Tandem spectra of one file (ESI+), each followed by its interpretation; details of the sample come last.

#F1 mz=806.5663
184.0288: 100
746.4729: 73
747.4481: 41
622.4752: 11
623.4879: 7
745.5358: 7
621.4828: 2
Tentative composition C46H81NO8P+. This scan alone may not settle the call. Much of the strong signal is not assigned to this ion. Eluted at 17.5 min.

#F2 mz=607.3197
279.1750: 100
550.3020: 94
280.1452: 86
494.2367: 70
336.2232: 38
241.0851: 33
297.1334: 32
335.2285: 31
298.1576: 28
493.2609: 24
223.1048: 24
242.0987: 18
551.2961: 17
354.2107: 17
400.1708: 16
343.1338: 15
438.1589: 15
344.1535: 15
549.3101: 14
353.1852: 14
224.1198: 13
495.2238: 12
Tentative composition C33H51O6P2+. What was isolated is the M+2 isotope of that ion. Eluted at 20.2 min.

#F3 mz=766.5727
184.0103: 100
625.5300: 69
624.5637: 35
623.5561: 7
Tentative composition C44H81NO7P+. This scan alone may not settle the call. Eluted at 18.6 min.
Peak assignments: 625.5300 = C38H74O4P+

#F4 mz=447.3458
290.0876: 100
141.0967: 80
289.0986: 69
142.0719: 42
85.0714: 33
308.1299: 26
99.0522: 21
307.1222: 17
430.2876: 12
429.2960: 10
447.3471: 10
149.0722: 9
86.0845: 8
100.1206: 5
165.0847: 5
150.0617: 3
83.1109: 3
Tentative composition C28H47O4+. This scan alone may not settle the call. Much of the strong signal is not assigned to this ion. Eluted at 16.9 min.

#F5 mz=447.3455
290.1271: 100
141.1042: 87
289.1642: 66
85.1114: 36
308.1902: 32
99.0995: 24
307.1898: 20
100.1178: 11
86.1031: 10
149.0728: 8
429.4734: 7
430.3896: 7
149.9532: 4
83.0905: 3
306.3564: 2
Tentative composition C28H47O4+. This scan alone may not settle the call. Much of the strong signal is not assigned to this ion. Eluted at 17.6 min.

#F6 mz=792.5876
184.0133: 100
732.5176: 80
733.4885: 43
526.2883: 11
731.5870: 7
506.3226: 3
Tentative composition C46H83NO7P+. Much of the strong signal is not assigned to this ion. Eluted at 19.7 min.

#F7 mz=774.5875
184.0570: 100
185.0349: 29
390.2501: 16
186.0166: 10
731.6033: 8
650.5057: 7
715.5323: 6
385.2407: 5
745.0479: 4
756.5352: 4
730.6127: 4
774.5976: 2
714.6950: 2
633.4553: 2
Tentative composition C46H80NO8+. This scan alone may not settle the call. Eluted at 19.8 min.

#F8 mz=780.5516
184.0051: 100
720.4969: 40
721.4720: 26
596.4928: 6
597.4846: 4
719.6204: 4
Tentative composition C44H79NO8P+. This scan alone may not settle the call. Much of the strong signal is not assigned to this ion. Eluted at 17.5 min.

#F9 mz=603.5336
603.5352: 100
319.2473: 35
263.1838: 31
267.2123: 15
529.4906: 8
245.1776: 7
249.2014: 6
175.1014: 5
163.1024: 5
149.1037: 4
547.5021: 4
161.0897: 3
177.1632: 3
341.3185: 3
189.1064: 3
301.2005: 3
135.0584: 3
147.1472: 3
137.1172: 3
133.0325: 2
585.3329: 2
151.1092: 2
The ion is C39H71O4+. This scan alone may not settle the call. Eluted at 17.1 min.

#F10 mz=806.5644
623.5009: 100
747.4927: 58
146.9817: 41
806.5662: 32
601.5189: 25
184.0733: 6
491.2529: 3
Likely the lipid PC 36:3 (C44H82NO8P, [M+Na]+). Eluted at 19.4 min.
Peak assignments: 146.9817 = C2H5NaO4P+; 601.5189 = C39H69O4+; 747.4927 = C41H73NaO8P+ (loss of C3H9N); 806.5662 = C44H82NNaO8P+ precursor

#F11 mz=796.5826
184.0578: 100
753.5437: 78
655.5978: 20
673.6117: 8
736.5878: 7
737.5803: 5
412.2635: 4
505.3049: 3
Tentative composition C45H83NO8P+. This scan alone may not settle the call. Eluted at 19.6 min.

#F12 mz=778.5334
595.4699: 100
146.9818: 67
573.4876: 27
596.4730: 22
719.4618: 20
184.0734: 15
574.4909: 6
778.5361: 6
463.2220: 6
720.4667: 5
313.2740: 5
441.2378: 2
Tentative composition C42H78NNaO8P+. Class: Glycerophospholipids. Eluted at 17.8 min.
Peak assignments: 146.9818 = C2H5NaO4P+; 313.2740 = C19H37O3+; 463.2220 = C23H37NaO6P+; 573.4876 = C37H65O4+; 719.4618 = C39H69NaO8P+ (loss of C3H9N); 778.5361 = C42H78NNaO8P+ precursor

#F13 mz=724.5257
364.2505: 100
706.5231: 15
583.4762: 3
The ion is C41H75NO7P+. This scan alone may not settle the call. Eluted at 20.0 min.

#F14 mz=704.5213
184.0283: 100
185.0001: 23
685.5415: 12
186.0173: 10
Tentative composition C38H75NO8P+. This scan alone may not settle the call. Eluted at 16.1 min.
Peak assignments: 184.0283 = C8H9O3P+•; 185.0001 = C7H6O4P+

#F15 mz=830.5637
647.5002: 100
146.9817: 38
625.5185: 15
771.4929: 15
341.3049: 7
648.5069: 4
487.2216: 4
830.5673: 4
Likely formula C46H82NO8P ([M+Na]+, ion C46H82NNaO8P+). Class: Glycerophospholipids. Eluted at 19.3 min.
Peak assignments: 146.9817 = C2H5NaO4P+; 341.3049 = C21H41O3+; 648.5069 = C37H72NNaO4P+; 771.4929 = C43H73NaO8P+ (loss of C3H9N); 830.5673 = C46H82NNaO8P+ precursor

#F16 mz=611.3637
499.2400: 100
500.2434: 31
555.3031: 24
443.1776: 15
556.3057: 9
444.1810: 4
Tentative composition C40H52O3P+. Class: Benzene and substituted derivatives. Eluted at 16.3 min.
Structure candidates for C40H51O3P [M+H]+, most likely first: 10% CC(C)(C)c1ccc(OP(Oc2ccc(-c3ccccc3)cc2)Oc2ccc(C(C)(C)C)cc2C(C)(C)C)c(C(C)(C)C)c1 (in silico); 90% other
Peak assignments: 443.1776 = C28H28O3P+; 499.2400 = C32H36O3P+; 555.3031 = C36H44O3P+ (loss of C4H8)

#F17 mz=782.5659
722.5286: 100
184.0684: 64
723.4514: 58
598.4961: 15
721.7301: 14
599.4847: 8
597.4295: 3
The ion is C42H82NNaO8P+. This scan alone may not settle the call. Much of the strong signal is not assigned to this ion. Eluted at 18.9 min.

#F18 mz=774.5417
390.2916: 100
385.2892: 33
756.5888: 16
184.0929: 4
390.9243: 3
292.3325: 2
Tentative composition C45H77NO7P+. This scan alone may not settle the call. Eluted at 19.7 min.
Peak assignments: 385.2892 = C29H37+

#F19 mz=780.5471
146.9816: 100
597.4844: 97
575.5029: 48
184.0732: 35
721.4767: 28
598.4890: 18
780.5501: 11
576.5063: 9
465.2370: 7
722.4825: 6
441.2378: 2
A weak lead: PC 34:2, C42H80NO8P, [M+Na]+. Eluted at 18.9 min.
Peak assignments: 146.9816 = C2H5NaO4P+; 465.2370 = C23H39NaO6P+; 575.5029 = C37H67O4+; 721.4767 = C39H71NaO8P+ (loss of C3H9N); 780.5501 = C42H80NNaO8P+ precursor

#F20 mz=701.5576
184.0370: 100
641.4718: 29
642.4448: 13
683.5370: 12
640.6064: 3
Tentative composition C39H78N2O6P+. Eluted at 16.6 min.
Peak assignments: 184.0370 = C4H11NO5P+

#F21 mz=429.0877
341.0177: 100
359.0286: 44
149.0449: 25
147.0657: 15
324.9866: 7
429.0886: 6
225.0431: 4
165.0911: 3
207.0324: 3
Reads as siloxane background ion. Eluted at 16.3 min.

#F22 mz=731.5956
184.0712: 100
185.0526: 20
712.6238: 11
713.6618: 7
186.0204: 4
Tentative composition C41H82N2O6P+. What was isolated is the M+2 isotope of that ion. Eluted at 18.4 min.

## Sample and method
Source: Homo sapiens
Run details: material: plasma; extract: modified Folch chloroform/methanol; method: LC-MS positive mode, Orbitrap Velos, CSH column
Data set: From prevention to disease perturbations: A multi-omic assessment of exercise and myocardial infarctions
